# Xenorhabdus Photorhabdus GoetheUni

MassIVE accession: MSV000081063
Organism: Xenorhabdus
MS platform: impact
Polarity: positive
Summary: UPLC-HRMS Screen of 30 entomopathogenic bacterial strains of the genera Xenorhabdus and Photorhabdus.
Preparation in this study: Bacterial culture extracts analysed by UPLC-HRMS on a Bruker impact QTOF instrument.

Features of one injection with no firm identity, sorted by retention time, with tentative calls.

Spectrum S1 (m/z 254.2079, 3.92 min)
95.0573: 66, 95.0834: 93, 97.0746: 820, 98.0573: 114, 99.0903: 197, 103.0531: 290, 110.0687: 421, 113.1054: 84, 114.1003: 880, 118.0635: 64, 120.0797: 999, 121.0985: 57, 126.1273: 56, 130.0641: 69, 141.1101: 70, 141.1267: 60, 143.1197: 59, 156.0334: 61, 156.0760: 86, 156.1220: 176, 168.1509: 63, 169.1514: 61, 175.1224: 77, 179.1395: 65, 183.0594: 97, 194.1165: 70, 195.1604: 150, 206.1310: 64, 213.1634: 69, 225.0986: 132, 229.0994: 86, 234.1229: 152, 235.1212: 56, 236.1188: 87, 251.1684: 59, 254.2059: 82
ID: Unknown.

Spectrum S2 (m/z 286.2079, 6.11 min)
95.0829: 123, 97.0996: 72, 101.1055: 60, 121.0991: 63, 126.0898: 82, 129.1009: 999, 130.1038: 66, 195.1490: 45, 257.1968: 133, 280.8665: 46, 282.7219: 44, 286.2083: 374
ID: Small ions: 101.1055 C5H13N2+, 97.0996 C7H13+. Ranked ion formulas (unconfirmed): C14H28N3O3+ (82% of fragment height).

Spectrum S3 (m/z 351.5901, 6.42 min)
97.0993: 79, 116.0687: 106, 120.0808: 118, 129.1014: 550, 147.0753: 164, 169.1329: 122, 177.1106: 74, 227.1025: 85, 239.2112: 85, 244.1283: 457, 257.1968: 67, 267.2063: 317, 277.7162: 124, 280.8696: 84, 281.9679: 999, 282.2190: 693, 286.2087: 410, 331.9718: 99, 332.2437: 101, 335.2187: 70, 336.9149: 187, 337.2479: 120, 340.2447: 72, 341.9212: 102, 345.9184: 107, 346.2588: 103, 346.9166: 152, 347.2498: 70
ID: Small ions: 116.0687 C5H10NO2+, 97.0993 C7H13+.
